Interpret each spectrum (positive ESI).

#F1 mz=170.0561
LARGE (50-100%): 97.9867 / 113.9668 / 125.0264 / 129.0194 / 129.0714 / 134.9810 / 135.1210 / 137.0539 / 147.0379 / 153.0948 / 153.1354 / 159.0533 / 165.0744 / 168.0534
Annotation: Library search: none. No formula scored well. RT = 307 s

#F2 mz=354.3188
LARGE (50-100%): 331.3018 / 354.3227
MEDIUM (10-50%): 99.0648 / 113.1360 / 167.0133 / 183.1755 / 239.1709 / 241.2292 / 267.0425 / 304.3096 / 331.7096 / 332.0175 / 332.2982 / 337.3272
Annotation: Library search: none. No formula scored well. RT = 327 s

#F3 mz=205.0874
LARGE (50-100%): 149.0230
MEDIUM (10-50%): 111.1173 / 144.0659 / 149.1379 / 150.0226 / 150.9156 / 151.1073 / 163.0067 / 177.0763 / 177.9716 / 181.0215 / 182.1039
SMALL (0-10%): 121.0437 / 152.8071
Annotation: Tentative composition C12H13O3+. May be an in-source fragment. Some main peaks are unassigned, so the spectrum may be mixed. RT = 391 s

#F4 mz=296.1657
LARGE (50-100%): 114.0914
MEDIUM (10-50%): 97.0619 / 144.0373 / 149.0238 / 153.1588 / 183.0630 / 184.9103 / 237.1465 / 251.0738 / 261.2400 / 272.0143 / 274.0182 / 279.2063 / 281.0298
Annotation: Tentative composition C19H22NO2+. Some main peaks are unassigned, so the spectrum may be mixed. RT = 308 s

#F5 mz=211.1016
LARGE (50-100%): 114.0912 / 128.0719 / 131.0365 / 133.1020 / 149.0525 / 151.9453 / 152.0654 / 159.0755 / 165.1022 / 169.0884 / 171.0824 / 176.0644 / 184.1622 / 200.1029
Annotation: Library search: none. No formula scored well. Losses from the precursor: H2O + NH3 to 176.0644. Low-mass fragments fit 133.1020 C10H13+. RT = 190 s

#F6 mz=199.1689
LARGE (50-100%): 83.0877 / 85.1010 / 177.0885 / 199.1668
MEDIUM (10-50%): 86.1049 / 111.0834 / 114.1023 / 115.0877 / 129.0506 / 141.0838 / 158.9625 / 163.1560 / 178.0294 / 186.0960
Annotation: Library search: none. No formula scored well. Low-mass fragments fit 85.1010 C6H13+. RT = 348 s

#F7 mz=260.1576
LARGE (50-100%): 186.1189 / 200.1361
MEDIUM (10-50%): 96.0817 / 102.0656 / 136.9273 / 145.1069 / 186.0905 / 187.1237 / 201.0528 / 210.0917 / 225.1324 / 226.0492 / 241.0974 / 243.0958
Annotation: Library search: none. No formula scored well. Losses from the precursor: C2H4O2 to 200.1361. RT = 188 s

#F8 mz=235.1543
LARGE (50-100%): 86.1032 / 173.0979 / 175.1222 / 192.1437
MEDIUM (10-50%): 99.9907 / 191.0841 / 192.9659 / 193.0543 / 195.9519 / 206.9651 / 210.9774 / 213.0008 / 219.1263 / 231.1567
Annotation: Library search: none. No formula scored well. RT = 208 s

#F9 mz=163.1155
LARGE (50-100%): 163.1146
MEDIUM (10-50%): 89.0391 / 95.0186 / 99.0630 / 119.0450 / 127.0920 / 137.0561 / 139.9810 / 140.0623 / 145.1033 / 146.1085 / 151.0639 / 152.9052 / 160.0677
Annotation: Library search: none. No formula scored well. RT = 229 s

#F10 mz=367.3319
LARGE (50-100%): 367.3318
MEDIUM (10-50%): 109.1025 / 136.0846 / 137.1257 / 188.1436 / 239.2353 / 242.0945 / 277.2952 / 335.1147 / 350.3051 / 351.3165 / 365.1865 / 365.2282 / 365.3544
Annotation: Tentative composition C22H43N2O2+. The call may need more than this one scan. Some main peaks are unassigned, so the spectrum may be mixed. RT = 332 s

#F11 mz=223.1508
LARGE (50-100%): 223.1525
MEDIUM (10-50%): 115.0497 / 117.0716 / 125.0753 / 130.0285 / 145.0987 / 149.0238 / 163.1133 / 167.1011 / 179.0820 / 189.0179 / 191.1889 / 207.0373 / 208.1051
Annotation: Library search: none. No formula scored well. RT = 341 s

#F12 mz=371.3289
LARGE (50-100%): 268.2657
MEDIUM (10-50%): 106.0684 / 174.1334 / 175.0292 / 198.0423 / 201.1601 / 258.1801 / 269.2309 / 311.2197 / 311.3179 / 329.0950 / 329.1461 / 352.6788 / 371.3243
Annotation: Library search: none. Tentative formulas, best first: C21H43N2O3+ (score 0.15, explains 37%). RT = 320 s

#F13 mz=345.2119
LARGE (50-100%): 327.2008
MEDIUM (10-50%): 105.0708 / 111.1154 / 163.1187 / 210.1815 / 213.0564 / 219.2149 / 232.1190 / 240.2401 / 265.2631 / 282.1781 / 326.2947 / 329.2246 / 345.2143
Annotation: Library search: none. No formula scored well. Losses from the precursor: H2O to 327.2008. Low-mass fragments fit 105.0708 C8H9+. RT = 355 s

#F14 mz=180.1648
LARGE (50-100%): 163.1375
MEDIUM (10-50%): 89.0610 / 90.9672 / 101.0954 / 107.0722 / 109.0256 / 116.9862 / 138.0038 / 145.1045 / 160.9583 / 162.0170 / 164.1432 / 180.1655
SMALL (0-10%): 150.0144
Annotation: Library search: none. No formula scored well. Losses from the precursor: NH3 to 163.1375. RT = 183 s

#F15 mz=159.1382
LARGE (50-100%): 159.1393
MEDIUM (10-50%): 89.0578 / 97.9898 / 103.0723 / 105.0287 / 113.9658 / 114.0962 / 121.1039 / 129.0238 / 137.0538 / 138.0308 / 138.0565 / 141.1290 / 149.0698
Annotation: Likely formula C9H18O2 ([M+H]+, ion C9H19O2+). Some main peaks are unassigned, so the spectrum may be mixed. RT = 310 s

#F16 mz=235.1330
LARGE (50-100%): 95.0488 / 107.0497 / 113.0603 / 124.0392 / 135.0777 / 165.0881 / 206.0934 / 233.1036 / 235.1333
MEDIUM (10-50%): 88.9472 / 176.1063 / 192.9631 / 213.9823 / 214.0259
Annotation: Tentative composition C14H19O3+. Some main peaks are unassigned, so the spectrum may be mixed. RT = 286 s

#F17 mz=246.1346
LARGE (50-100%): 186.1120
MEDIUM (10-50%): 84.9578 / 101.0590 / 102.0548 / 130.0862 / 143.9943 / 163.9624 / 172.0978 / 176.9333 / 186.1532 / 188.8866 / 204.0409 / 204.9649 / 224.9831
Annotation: Likely formula C11H19NO5 ([M+H]+, ion C11H20NO5+). Some main peaks are unassigned, so the spectrum may be mixed. RT = 128 s

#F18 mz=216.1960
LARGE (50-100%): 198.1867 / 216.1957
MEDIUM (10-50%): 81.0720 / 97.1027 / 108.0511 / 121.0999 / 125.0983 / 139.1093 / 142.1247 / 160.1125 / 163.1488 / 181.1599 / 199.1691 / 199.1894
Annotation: Ion formula C12H26NO2+; adduct and structure open. RT = 234 s

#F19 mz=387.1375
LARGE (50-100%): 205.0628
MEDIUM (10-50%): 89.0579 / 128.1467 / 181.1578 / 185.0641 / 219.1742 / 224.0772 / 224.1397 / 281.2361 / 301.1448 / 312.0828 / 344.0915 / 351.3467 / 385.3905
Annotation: Tentative composition C26H20NaO2+. Another ion of the same compound would help confirm this. Some main peaks are unassigned, so the spectrum may be mixed. RT = 308 s

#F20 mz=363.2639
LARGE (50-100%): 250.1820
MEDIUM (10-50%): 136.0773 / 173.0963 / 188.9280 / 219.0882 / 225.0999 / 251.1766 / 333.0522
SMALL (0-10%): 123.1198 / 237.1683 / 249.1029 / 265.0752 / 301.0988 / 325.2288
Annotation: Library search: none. Tentative formulas, best first: C21H35N2O3+ (score 0.10, explains 39%). Low-mass fragments fit 136.0773 C8H10NO+. RT = 271 s

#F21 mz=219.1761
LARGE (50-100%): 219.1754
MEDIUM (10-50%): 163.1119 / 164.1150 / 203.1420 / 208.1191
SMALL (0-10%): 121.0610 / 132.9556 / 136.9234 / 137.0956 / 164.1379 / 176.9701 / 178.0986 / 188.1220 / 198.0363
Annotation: Likely formula C15H22O ([M+H]+, ion C15H23O+). RT = 380 s

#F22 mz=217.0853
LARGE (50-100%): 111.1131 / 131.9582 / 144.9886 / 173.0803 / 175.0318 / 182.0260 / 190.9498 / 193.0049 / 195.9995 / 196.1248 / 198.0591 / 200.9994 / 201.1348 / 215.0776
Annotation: Tentative composition C11H14NaO3+. Another ion of the same compound would help confirm this. Some main peaks are unassigned, so the spectrum may be mixed. RT = 320 s

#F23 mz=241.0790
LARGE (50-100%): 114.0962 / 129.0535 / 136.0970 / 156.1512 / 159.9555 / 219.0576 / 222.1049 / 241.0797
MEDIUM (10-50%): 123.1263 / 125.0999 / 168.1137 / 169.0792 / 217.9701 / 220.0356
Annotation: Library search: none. No formula scored well. RT = 199 s

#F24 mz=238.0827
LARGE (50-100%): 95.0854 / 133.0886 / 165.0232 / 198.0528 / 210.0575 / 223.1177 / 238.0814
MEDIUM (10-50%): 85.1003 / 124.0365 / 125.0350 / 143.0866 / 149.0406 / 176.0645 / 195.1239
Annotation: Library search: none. No formula scored well. Low-mass fragments fit 85.1003 C6H13+. RT = 169 s

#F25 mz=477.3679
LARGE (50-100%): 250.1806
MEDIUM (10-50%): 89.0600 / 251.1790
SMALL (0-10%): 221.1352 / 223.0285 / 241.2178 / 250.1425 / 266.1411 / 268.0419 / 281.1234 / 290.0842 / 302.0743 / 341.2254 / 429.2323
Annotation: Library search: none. Tentative formulas, best first: C28H49N2O4+ (score 0.12, explains 45%). Low-mass fragments fit 89.0600 C4H9O2+. RT = 272 s

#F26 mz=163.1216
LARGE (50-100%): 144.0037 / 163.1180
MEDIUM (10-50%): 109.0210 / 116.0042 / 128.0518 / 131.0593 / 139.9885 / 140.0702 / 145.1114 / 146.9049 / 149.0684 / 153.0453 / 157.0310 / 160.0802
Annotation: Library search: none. No formula scored well. Losses from the precursor: H2O to 145.1114. RT = 192 s

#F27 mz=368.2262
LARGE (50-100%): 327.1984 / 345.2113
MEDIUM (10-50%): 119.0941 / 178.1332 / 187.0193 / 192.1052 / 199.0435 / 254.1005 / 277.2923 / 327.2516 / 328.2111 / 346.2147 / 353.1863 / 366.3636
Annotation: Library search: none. No formula scored well. RT = 364 s

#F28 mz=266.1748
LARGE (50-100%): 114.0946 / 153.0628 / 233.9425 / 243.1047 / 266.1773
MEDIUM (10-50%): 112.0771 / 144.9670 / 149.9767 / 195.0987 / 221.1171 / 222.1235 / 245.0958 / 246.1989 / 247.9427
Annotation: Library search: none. No formula scored well. Losses from the precursor: C2H7N to 221.1171. Low-mass fragments fit 112.0771 C6H10NO+. RT = 254 s

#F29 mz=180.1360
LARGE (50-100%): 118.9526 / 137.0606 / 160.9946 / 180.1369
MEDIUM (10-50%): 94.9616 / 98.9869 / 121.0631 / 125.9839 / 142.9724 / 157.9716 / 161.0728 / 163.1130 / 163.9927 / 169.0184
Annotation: Tentative composition C9H19NNaO+. Another ion of the same compound would help confirm this. Some main peaks are unassigned, so the spectrum may be mixed. RT = 266 s

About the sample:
Acquired on: maXis
Method: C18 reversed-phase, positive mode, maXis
Run type: blank
Study: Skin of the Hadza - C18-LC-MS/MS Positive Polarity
